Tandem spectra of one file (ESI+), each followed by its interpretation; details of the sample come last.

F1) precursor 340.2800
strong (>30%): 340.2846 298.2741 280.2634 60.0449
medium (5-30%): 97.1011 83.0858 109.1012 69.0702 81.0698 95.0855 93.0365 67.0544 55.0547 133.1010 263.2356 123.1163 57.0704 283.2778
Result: Small ions: 133.1010 C10H13+, 123.1163 C9H15+, 109.1012 C8H13+, 97.1011 C7H13+, 95.0855 C7H11+, 83.0858 C6H11+, 81.0698 C6H9+, 69.0702 C5H9+, 67.0544 C5H7+, 60.0449 C2H6NO+, 57.0704 C4H9+, 55.0547 C4H7+. No formula scored well. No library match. Observed at 434 s.

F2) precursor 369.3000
strong (>30%): 119.0856 [C9H11+]
medium (5-30%): 369.2986 [C22H41O4+ (precursor)] 329.2084
weak (<5%): 238.1686 74.9756 187.9234 120.9697 69.0703
Result: Likely formula C22H40O4 ([M+H]+, ion C22H41O4+). This scan alone may not settle the call. Observed at 422 s.
Ranked candidates for C22H40O4 [M+H]+: [(3S)-2-oxooxolan-3-yl] octadecanoate, CCCCCCCCCCCCCCCCCC(=O)OC1CCOC1=O (22%) | not listed (78%)

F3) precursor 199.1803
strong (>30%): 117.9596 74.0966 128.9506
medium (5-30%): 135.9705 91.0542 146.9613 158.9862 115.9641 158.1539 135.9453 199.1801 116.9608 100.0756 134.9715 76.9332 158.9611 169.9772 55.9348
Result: Ion formula probably C11H23N2O+. Some main peaks are unassigned, so the spectrum may be mixed. Observed at 433 s.

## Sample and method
Mass spectrometer: Q Exactive
Method: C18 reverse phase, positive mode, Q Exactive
Run type: blank
Project: ONR Primary - plasma
Tags: sleep, GNPS, plasma, metabolomics
Repository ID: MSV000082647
